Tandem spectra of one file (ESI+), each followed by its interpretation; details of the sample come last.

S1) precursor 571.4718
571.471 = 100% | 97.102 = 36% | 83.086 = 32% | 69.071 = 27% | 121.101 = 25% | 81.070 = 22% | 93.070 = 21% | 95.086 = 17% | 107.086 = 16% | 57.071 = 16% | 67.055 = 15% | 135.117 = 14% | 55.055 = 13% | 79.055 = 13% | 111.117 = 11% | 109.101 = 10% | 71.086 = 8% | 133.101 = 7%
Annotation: Best ion formula, uncertain: C37H63O4+. Elutes at 6.8 min.
Peak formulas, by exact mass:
55.055 = C4H7+
57.071 = C4H9+
67.055 = C5H7+
69.071 = C5H9+
71.086 = C5H11+
79.055 = C6H7+
81.070 = C6H9+
83.086 = C6H11+
93.070 = C7H9+
95.086 = C7H11+
97.102 = C7H13+
107.086 = C8H11+
109.101 = C8H13+
111.117 = C8H15+
121.101 = C9H13+
133.101 = C10H13+
135.117 = C10H15+
571.471 = C37H63O4+ precursor

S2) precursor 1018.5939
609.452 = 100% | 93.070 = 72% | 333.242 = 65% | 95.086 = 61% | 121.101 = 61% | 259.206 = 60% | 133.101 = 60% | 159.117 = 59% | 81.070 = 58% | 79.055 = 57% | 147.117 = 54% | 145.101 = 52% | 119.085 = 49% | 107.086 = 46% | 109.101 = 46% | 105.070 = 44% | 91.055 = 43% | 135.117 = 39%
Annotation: Fragments with one fitting formula: 159.117 C12H15+, 147.117 C11H15+, 145.101 C11H13+, 135.117 C10H15+, 133.101 C10H13+, 121.101 C9H13+, 119.085 C9H11+, 109.101 C8H13+, 107.086 C8H11+, 105.070 C8H9+, 95.086 C7H11+, 93.070 C7H9+, 91.055 C7H7+, 81.070 C6H9+, 79.055 C6H7+. Commonly read as 91.055 (benzyl or tropylium), though other structures fit. No formula scored well. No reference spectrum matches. Elutes at 8.0 min.

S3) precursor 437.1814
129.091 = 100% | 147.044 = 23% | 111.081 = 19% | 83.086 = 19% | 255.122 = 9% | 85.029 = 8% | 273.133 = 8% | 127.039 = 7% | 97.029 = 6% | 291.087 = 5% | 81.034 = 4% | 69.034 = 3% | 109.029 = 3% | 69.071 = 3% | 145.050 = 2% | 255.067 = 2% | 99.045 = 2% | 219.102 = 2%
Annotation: Best ion formula, uncertain: C22H29O9+. Elutes at 5.3 min.
Peak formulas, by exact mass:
81.034 = C5H5O+
83.086 = C6H11+
85.029 = C4H5O2+
97.029 = C5H5O2+
111.081 = C7H11O+
127.039 = C6H7O3+
129.091 = C7H13O2+
147.044 = C9H7O2+
255.122 = C13H19O5+
273.133 = C13H21O6+
291.087 = C15H15O6+

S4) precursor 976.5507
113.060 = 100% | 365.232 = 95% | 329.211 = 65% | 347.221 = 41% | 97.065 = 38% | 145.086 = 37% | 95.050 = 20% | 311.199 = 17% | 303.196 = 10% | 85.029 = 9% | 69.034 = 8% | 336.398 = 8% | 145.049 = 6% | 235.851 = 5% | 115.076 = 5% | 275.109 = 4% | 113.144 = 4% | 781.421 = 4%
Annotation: Tentatively COC1CC(OC2CCC3(C)C(=CCC4(O)C3CC(O)C3(C)C(C(C)=O)CCC43O)C2)OC(C)C1OC1CC(OC)C(OC2CC(OC)C(OC3OC(CO)C(O)C(O)C3O)C(C)O2)C(C)O1 or a related isomer (C48H78O19, [M+NH4]+). Class: Steroids and steroid derivatives. Elutes at 5.6 min.
Peak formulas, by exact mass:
69.034 = C4H5O+
85.029 = C4H5O2+
95.050 = C6H7O+
97.065 = C6H9O+
113.060 = C6H9O2+
115.076 = C6H11O2+
145.049 = C6H9O4+
145.086 = C7H13O3+
303.196 = C19H27O3+
329.211 = C21H29O3+
347.221 = C21H31O4+
365.232 = C21H33O5+
781.421 = C37H65O17+

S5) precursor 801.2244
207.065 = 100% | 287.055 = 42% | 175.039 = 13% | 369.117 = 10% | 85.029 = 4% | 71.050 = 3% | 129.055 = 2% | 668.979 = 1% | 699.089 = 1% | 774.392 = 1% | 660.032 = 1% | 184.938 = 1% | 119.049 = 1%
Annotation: Tentatively COc1cc(C=CC(=O)OC2C(Oc3c(-c4ccc(O)cc4)oc4cc(O)cc(O)c4c3=O)OC(COC3OC(C)C(O)C(O)C3O)C(O)C2O)cc(OC)c1O or a related isomer (C38H40O19, [M+H]+). Class: Flavonoids. Elutes at 5.2 min.
Peak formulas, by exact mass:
175.039 = C10H7O3+
207.065 = C11H11O4+
287.055 = C15H11O6+
369.117 = C17H21O9+
Possible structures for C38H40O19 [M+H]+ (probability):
COc1cc(C=CC(=O)OC2C(Oc3c(-c4ccc(O)cc4)oc4cc(O)cc(O)c4c3=O)OC(COC3OC(C)C(O)C(O)C3O)C(O)C2O)cc(OC)c1O 35%
COc1cc(C=CC(=O)OCC2OC(Oc3c(-c4ccc(O)cc4)oc4cc(OC5OC(C)C(O)C(O)C5O)cc(O)c4c3=O)C(O)C(O)C2O)cc(OC)c1O 5%
none of these 60%

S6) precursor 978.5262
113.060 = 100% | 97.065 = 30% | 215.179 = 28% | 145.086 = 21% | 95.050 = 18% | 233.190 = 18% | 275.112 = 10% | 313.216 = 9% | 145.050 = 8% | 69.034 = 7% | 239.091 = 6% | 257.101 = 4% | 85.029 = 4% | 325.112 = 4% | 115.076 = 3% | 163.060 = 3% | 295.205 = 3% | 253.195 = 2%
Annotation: C47H80NO20+; most likely C47H76O20 as [M+NH4]+. No structure assigned. Elutes at 5.9 min.
Peak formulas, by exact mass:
69.034 = C4H5O+
85.029 = C4H5O2+
95.050 = C6H7O+
97.065 = C6H9O+
113.060 = C6H9O2+
145.050 = C6H9O4+
145.086 = C7H13O3+
215.179 = C16H23+
233.190 = C16H25O+
239.091 = C12H15O5+
257.101 = C12H17O6+
275.112 = C12H19O7+
313.216 = C21H29O2+
325.112 = C12H21O10+

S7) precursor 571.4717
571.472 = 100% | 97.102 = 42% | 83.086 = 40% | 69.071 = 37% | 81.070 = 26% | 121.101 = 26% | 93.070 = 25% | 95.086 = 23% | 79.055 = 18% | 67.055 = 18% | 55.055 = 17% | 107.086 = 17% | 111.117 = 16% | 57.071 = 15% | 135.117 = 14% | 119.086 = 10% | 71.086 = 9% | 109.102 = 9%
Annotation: Best ion formula, uncertain: C37H63O4+. Elutes at 8.1 min.
Peak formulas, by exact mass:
55.055 = C4H7+
57.071 = C4H9+
67.055 = C5H7+
69.071 = C5H9+
71.086 = C5H11+
79.055 = C6H7+
81.070 = C6H9+
83.086 = C6H11+
93.070 = C7H9+
95.086 = C7H11+
97.102 = C7H13+
107.086 = C8H11+
109.102 = C8H13+
111.117 = C8H15+
119.086 = C9H11+
121.101 = C9H13+
135.117 = C10H15+
571.472 = C37H63O4+ precursor

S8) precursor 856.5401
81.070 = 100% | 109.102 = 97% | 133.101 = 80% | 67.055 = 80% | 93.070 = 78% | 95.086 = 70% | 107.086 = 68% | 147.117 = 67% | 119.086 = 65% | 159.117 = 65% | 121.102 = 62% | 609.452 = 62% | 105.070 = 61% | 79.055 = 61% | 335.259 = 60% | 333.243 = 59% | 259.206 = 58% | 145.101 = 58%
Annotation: Fragments with one fitting formula: 159.117 C12H15+, 147.117 C11H15+, 145.101 C11H13+, 133.101 C10H13+, 121.102 C9H13+, 119.086 C9H11+, 109.102 C8H13+, 107.086 C8H11+, 105.070 C8H9+, 95.086 C7H11+, 93.070 C7H9+, 81.070 C6H9+, 79.055 C6H7+, 67.055 C5H7+. No formula scored well. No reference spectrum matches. Elutes at 8.3 min.

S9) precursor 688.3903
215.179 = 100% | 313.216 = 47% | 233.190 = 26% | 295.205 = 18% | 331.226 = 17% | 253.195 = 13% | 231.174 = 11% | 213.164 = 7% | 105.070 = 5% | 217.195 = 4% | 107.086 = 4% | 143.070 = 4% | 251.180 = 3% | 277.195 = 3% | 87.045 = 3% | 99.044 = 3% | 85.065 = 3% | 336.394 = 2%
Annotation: C34H58NO13+; most likely C34H54O13 as [M+NH4]+. No structure assigned. Elutes at 5.8 min.
Peak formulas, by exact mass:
105.070 = C8H9+
107.086 = C8H11+
143.070 = C7H11O3+
213.164 = C16H21+
215.179 = C16H23+
217.195 = C16H25+
231.174 = C16H23O+
233.190 = C16H25O+
253.195 = C19H25+
295.205 = C21H27O+
313.216 = C21H29O2+
331.226 = C21H31O3+

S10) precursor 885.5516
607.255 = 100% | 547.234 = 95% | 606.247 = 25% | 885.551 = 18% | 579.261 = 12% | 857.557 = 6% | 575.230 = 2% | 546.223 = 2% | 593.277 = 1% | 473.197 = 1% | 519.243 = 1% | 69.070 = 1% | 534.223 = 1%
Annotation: Tentatively Pheophytin-b, C=Cc1c(C)c2cc3nc(c4c5[nH]c(cc6nc(cc1[nH]2)C(C=O)=C6CC)c(C)c5C(=O)C4C(=O)OC)C(CCC(=O)OCC=C(C)CCCC(C)CCCC(C)CCCC(C)C)C3C or a related isomer (C55H72N4O6, [M+H]+). Class: Tetrapyrroles and derivatives. Elutes at 7.7 min.
Peak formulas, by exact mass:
547.234 = C33H31N4O4+
579.261 = C34H35N4O5+
606.247 = C35H34N4O6+•
607.255 = C35H35N4O6+
857.557 = C54H73N4O5+ loss of CO
885.551 = C55H73N4O6+ precursor
Possible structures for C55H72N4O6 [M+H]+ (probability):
Pheophytin-b, C=Cc1c(C)c2cc3nc(c4c5[nH]c(cc6nc(cc1[nH]2)C(C=O)=C6CC)c(C)c5C(=O)C4C(=O)OC)C(CCC(=O)OCC=C(C)CCCC(C)CCCC(C)CCCC(C)C)C3C 67%
none of these 33%

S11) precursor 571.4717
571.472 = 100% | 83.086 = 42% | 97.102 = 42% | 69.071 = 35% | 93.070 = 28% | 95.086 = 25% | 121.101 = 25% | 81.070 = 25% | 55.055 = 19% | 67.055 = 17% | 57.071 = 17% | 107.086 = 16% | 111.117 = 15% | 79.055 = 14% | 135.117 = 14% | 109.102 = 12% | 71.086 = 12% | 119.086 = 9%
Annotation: Best ion formula, uncertain: C37H63O4+. Elutes at 7.7 min.
Peak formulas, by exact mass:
55.055 = C4H7+
57.071 = C4H9+
67.055 = C5H7+
69.071 = C5H9+
71.086 = C5H11+
79.055 = C6H7+
81.070 = C6H9+
83.086 = C6H11+
93.070 = C7H9+
95.086 = C7H11+
97.102 = C7H13+
107.086 = C8H11+
109.102 = C8H13+
111.117 = C8H15+
119.086 = C9H11+
121.101 = C9H13+
135.117 = C10H15+
571.472 = C37H63O4+ precursor

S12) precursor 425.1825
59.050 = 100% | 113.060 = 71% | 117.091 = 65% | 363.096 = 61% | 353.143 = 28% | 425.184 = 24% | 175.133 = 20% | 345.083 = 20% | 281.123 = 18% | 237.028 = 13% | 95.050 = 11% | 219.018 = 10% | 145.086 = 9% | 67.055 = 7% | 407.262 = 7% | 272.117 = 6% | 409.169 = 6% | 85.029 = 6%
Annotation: Fragments with one fitting formula: 117.091 C6H13O2+, 113.060 C6H9O2+, 95.050 C6H7O+, 85.029 C4H5O2+, 67.055 C5H7+, 59.050 C3H7O+. No formula scored well. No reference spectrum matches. Elutes at 6.2 min.

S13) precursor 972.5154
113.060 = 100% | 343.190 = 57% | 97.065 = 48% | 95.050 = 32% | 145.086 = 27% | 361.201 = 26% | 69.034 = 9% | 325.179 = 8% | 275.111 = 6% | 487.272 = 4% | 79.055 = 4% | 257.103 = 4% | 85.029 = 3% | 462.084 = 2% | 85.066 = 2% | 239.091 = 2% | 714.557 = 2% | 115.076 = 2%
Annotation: C48H78NO19+; most likely C48H74O19 as [M+NH4]+. No structure assigned. Elutes at 6.6 min.
Peak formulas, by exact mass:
69.034 = C4H5O+
95.050 = C6H7O+
97.065 = C6H9O+
113.060 = C6H9O2+
145.086 = C7H13O3+
325.179 = C21H25O3+
343.190 = C21H27O4+
361.201 = C21H29O5+
Possible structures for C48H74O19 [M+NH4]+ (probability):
CC=C(C)C(=O)OC1C(OC(C)=O)C2C(CC=C3CC(OC4CC(OC)C(OC5OC(C)C(OC6OC(CO)C(O)C(O)C6O)C(OC)C5O)C(C)O4)CCC32C)C2(O)CCC(C(C)=O)C12C 37%
CC=C(C)C(=O)OC1C2C3(C)CCC(OC4CC(OC)C(OC5OC(C)C(OC6OC(CO)C(O)C(O)C6O)C(OC)C5O)C(C)O4)CC3CCC23OC32CCC(C(C)=O)C2(C)C1OC(C)=O 4%
COC1CC(OC2CCC3(C)C(=CCC4C3CCC35C(=O)OC(C)C3C(=O)CC45O)C2)OC(C)C1OC1CC(OC)C(OC2CC(OC)C(OC3OC(CO)C(O)C(O)C3O)C(C)O2)C(C)O1 3%
COC1CC(OC2C(O)CC(OC3C(C)OC(OC4CCC5(C)C(=CCC6C(=O)OC7COC8(C)OC=C(CCC65)C78)C4)C(O)C3OC)OC2C)OC(C)C1OC1OC(C)C(O)C(OC)C1O 3%
none of these 53%

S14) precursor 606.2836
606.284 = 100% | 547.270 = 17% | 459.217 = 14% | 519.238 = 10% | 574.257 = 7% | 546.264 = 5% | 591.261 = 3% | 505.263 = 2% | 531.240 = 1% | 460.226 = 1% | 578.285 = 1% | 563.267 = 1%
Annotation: Precursor loses CH4O to 574.257, C2H4O2 to 546.264. No formula scored well. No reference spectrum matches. Elutes at 8.0 min.

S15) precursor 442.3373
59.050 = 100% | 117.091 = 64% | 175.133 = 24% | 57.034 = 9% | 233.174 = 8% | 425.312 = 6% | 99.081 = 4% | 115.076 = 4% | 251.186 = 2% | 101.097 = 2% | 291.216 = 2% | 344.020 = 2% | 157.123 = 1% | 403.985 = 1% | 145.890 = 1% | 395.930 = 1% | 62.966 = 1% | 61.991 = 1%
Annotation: [M+NH4]+ of C21H44O8, probably PPG (7), CC(O)COC(C)COC(C)COC(C)COC(C)COC(C)COC(C)CO. Class: Organooxygen compounds. Elutes at 6.2 min.
Peak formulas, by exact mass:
57.034 = C3H5O+
59.050 = C3H7O+
99.081 = C6H11O+
117.091 = C6H13O2+
175.133 = C9H19O3+
233.174 = C12H25O4+
425.312 = C21H45O8+ loss of NH3
Possible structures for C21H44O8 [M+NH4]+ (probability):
PPG (7), CC(O)COC(C)COC(C)COC(C)COC(C)COC(C)COC(C)CO 86%
CC(O)COCC(C)OCC(C)OCC(C)OCC(C)OCC(C)OCC(C)O 3%
none of these 11%

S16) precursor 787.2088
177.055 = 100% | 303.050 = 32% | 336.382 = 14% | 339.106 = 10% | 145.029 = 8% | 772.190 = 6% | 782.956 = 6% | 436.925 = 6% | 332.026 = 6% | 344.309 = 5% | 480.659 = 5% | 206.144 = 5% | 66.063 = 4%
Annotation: Tentatively COc1cc(C=CC(=O)OCC2(O)COC(OC3C(Oc4cc(O)c5c(=O)cc(-c6ccc(O)c(O)c6)oc5c4)OC(CO)C(O)C3O)C2O)cc(OC)c1O or a related isomer (C37H38O19, [M+H]+). This scan alone may not settle the call. Elutes at 5.1 min.
Peak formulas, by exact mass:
145.029 = C9H5O2+
177.055 = C10H9O3+
303.050 = C15H11O7+
Possible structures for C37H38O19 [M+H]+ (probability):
COc1cc(C=CC(=O)OCC2(O)COC(OC3C(Oc4cc(O)c5c(=O)cc(-c6ccc(O)c(O)c6)oc5c4)OC(CO)C(O)C3O)C2O)cc(OC)c1O 40%
none of these 60%

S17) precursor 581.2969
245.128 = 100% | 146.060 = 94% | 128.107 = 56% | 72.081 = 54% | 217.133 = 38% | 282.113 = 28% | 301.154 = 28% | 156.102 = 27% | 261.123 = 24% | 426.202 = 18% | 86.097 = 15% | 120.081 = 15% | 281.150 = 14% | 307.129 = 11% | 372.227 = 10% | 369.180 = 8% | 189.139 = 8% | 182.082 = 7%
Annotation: C31H41N4O7+; most likely C31H40N4O7 as [M+H]+. No structure assigned. Elutes at 5.9 min.
Peak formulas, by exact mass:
72.081 = C4H10N+
86.097 = C5H12N+
120.081 = C8H10N+
128.107 = C7H14NO+
146.060 = C9H8NO+
156.102 = C8H14NO2+
182.082 = C9H12NO3+
189.139 = C12H17N2+
217.133 = C13H17N2O+
245.128 = C14H17N2O2+
261.123 = C14H17N2O3+
281.150 = C14H21N2O4+
282.113 = C17H16NO3+
301.154 = C17H21N2O3+
307.129 = C15H19N2O5+
369.180 = C21H25N2O4+
372.227 = C21H30N3O3+
426.202 = C23H28N3O5+

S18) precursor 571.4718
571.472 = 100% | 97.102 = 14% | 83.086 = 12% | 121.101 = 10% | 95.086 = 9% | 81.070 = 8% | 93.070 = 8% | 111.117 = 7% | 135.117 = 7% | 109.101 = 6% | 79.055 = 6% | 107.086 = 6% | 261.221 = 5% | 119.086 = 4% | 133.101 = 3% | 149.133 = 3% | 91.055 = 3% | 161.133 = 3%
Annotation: Best ion formula, uncertain: C37H63O4+. Elutes at 7.3 min.
Peak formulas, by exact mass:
79.055 = C6H7+
81.070 = C6H9+
83.086 = C6H11+
91.055 = C7H7+
93.070 = C7H9+
95.086 = C7H11+
97.102 = C7H13+
107.086 = C8H11+
109.101 = C8H13+
111.117 = C8H15+
119.086 = C9H11+
121.101 = C9H13+
133.101 = C10H13+
135.117 = C10H15+
149.133 = C11H17+
161.133 = C12H17+
261.221 = C18H29O+
571.472 = C37H63O4+ precursor

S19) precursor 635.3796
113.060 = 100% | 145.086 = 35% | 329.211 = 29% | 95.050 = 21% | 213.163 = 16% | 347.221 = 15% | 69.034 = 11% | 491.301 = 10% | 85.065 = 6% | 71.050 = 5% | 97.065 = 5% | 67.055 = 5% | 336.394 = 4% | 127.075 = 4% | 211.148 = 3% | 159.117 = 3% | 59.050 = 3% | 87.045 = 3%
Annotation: Tentatively COC1CC(OC2C(C)OC(OC3CCC4(C)C(=CCC5C4CCC46C(=O)OC(C)C4CCC56O)C3)CC2OC)OC(C)C1O or a related isomer (C35H54O10, [M+H]+). Class: Steroids and steroid derivatives. Elutes at 5.5 min.
Peak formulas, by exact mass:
67.055 = C5H7+
69.034 = C4H5O+
71.050 = C4H7O+
85.065 = C5H9O+
95.050 = C6H7O+
97.065 = C6H9O+
113.060 = C6H9O2+
145.086 = C7H13O3+
213.163 = C16H21+
329.211 = C21H29O3+
347.221 = C21H31O4+
491.301 = C28H43O7+
Possible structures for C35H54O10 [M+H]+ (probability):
COC1CC(OC2C(C)OC(OC3CCC4(C)C(=CCC5C4CCC46C(=O)OC(C)C4CCC56O)C3)CC2OC)OC(C)C1O 30%
none of these 70%

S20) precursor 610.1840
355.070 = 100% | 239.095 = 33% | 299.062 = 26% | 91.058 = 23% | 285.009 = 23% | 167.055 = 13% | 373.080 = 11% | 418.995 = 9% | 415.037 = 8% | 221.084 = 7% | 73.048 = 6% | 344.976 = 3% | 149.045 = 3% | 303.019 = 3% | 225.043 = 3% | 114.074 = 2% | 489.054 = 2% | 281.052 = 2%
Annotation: Reads as siloxane background ion. Elutes at 8.3 min.

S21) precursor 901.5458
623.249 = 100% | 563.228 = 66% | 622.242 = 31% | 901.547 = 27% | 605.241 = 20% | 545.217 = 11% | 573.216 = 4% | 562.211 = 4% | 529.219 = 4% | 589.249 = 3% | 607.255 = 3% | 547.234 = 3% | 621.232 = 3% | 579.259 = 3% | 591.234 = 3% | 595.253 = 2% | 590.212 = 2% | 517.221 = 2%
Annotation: Tentatively C=CC1=C(C)C2=NC1=CC1=NC(=C(CC)C1=CO)C=c1[nH]c3c(c1C)C(=O)C(O)(C(=O)OC)C=3C1=NC(=C2)C(C)C1CCC(=O)OCC=C(C)CCCC(C)CCCC(C)CCCC(C)C or a related isomer (C55H72N4O7, [M+H]+). Elutes at 7.9 min.
Peak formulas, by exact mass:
545.217 = C33H29N4O4+
563.228 = C33H31N4O5+
573.216 = C34H29N4O5+
605.241 = C35H33N4O6+
622.242 = C35H34N4O7+•
623.249 = C35H35N4O7+
901.547 = C55H73N4O7+ precursor
Possible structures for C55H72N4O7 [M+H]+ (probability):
C=CC1=C(C)C2=NC1=CC1=NC(=C(CC)C1=CO)C=c1[nH]c3c(c1C)C(=O)C(O)(C(=O)OC)C=3C1=NC(=C2)C(C)C1CCC(=O)OCC=C(C)CCCC(C)CCCC(C)CCCC(C)C 50%
none of these 50%

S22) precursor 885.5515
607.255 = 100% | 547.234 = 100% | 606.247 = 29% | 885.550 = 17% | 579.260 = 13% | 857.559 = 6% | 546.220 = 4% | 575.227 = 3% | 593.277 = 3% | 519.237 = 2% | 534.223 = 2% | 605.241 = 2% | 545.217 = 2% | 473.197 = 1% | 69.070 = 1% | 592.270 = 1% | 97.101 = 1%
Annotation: Tentatively Pheophytin-b, C=Cc1c(C)c2cc3nc(c4c5[nH]c(cc6nc(cc1[nH]2)C(C=O)=C6CC)c(C)c5C(=O)C4C(=O)OC)C(CCC(=O)OCC=C(C)CCCC(C)CCCC(C)CCCC(C)C)C3C or a related isomer (C55H72N4O6, [M+H]+). Class: Tetrapyrroles and derivatives. Elutes at 8.1 min.
Peak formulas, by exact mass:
547.234 = C33H31N4O4+
579.260 = C34H35N4O5+
606.247 = C35H34N4O6+•
607.255 = C35H35N4O6+
857.559 = C54H73N4O5+ loss of CO
885.550 = C55H73N4O6+ precursor
Possible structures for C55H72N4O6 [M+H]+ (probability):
Pheophytin-b, C=Cc1c(C)c2cc3nc(c4c5[nH]c(cc6nc(cc1[nH]2)C(C=O)=C6CC)c(C)c5C(=O)C4C(=O)OC)C(CCC(=O)OCC=C(C)CCCC(C)CCCC(C)CCCC(C)C)C3C 67%
none of these 33%

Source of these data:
Species: Pachypodium horombense
Instrument: Orbitrap Fusion
Setting: botanical garden, adult live plants
Material: leaf
Study: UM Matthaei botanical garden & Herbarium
